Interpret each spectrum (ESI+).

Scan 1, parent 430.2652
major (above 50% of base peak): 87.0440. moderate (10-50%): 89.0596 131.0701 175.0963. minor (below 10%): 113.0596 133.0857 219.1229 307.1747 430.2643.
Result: Ion formula probably C18H40NO10+. Retention time: 2.7 min.
Peaks: 87.0440 C4H7O2+ | 89.0596 C4H9O2+ | 131.0701 C6H11O3+ | 175.0963 C8H15O4+ | 219.1229 C10H19O5+ | 430.2643 C18H40NO10+ (precursor)

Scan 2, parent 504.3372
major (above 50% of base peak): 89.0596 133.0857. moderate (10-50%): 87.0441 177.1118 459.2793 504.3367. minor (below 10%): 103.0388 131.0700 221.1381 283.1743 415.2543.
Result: [M+NH4]+ of C22H46O11; best candidate, uncertain: CCOCCOCCOCCOCCOCCOCCOCCOCCOCCOCCO. Likely class: Organooxygen compounds. Retention time: 2.7 min.
Peaks: 87.0441 C4H7O2+ | 89.0596 C4H9O2+ | 103.0388 C4H7O3+ | 133.0857 C6H13O3+ | 177.1118 C8H17O4+ | 459.2793 C20H43O11+ loss of C2H7N | 504.3367 C22H50NO11+ (precursor)
Ranked candidates for C22H46O11 [M+NH4]+: CCOCCOCCOCCOCCOCCOCCOCCOCCOCCOCCO (64%) | OCCOCCOCCOCCOCCCCOCCOCCOCCOCCOCCO (3%) | not listed (33%)

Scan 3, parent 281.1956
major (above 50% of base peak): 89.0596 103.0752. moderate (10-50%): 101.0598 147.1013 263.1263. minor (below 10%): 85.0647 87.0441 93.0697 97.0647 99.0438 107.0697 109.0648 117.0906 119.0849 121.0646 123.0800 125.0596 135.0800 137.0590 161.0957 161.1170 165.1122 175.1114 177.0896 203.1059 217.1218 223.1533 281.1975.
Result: C13H29O6+; most likely C13H28O6 as [M+H]+. No structure assigned. Likely class: Organooxygen compounds. A better scan would help confirm this. Retention time: 2.7 min.
Peaks: 85.0647 C5H9O+ loss of C8H20O5 | 87.0441 C4H7O2+ loss of C9H22O4 | 89.0596 C4H9O2+ loss of C9H20O4 | 99.0438 C5H7O2+ loss of C8H22O4 | 101.0598 C5H9O2+ loss of C8H20O4 | 103.0752 C5H11O2+ loss of C8H18O4 | 107.0697 C4H11O3+ loss of C9H18O3 | 109.0648 C7H9O+ loss of C6H20O5 | 117.0906 C6H13O2+ loss of C7H16O4 | 135.0800 C9H11O+ loss of C4H18O5 | 137.0590 C8H9O2+ loss of C5H20O4 | 147.1013 C7H15O3+ loss of C6H14O3 | 161.1170 C8H17O3+ loss of C5H12O3 | 165.1122 C7H17O4+ loss of C6H12O2 | 223.1533 C10H23O5+ loss of C3H6O | 281.1975 C13H29O6+ (precursor)

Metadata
Organism listed for the study: Homo sapiens
Instrument: Q Exactive
Material: surface swab
Setting: house
Extract: ethanol
Study: Homechem LCMS data
Repository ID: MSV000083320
